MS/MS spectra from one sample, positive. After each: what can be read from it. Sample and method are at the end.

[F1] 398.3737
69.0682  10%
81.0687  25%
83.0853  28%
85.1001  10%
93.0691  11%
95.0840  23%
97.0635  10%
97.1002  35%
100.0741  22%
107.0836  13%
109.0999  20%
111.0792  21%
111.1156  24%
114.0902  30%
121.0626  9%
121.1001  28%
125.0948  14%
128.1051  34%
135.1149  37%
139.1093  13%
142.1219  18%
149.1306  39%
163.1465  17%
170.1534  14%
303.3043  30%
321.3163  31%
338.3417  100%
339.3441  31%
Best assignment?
Small ions: 111.1156 C8H15+, 97.1002 C7H13+, 85.1001 C6H13+, 83.0853 C6H11+. RT = 9.2 min

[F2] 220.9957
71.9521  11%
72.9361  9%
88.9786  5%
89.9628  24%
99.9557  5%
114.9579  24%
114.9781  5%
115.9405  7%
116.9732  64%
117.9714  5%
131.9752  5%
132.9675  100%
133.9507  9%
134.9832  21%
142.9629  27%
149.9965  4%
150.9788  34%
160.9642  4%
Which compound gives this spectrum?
Likely inorganic or metal-containing ion. Confidence 0.80. RT = 12.3 min

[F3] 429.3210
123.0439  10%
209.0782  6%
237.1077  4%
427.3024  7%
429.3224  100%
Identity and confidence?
Best ion formula, uncertain: C24H45O6+. This scan alone may not settle the call. RT = 12.0 min

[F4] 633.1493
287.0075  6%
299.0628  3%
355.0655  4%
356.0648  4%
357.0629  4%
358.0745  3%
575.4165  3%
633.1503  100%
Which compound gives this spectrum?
Likely siloxane background ion. This scan alone may not settle the call. Confidence 0.93. RT = 8.8 min

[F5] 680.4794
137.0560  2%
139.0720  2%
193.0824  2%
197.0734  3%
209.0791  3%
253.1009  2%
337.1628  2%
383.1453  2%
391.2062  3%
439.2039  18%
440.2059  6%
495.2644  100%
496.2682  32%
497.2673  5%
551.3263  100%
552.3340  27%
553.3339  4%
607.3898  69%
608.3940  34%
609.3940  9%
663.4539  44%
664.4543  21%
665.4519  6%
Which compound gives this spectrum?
Likely Tris(2,4-di-tert-butylphenyl)phosphate, CC(C)(C)c1ccc(OP(=O)(Oc2ccc(C(C)(C)C)cc2C(C)(C)C)Oc2ccc(C(C)(C)C)cc2C(C)(C)C)c(C(C)(C)C)c1 (C42H63O4P, [M+NH4]+). Likely class: Organic phosphoric acids and derivatives. Confidence 0.80. RT = 10.9 min.
Structure candidates for C42H63O4P [M+NH4]+, most likely first: Tris(2,4-di-tert-butylphenyl)phosphate, CC(C)(C)c1ccc(OP(=O)(Oc2ccc(C(C)(C)C)cc2C(C)(C)C)Oc2ccc(C(C)(C)C)cc2C(C)(C)C)c(C(C)(C)C)c1 80%; something else 20%
Fragment ions: 439.2039 = C26H32O4P+; 495.2644 = C30H40O4P+ loss of C12H27N; 551.3263 = C34H48O4P+ loss of C8H19N; 607.3898 = C38H56O4P+ loss of C4H11N; 663.4539 = C42H64O4P+ loss of NH3

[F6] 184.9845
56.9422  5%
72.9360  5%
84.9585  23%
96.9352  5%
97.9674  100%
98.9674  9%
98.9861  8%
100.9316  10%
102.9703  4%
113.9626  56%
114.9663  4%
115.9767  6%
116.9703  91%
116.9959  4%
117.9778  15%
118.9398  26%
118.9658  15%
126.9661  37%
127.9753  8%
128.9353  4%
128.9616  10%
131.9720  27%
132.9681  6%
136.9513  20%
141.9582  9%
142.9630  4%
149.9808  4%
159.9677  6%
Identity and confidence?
Likely inorganic or metal-containing ion. Confidence 0.80. RT = 12.2 min

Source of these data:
MS platform: maXis
Run type: blank
Project: Urine Storage Study 5.16.22
Accession: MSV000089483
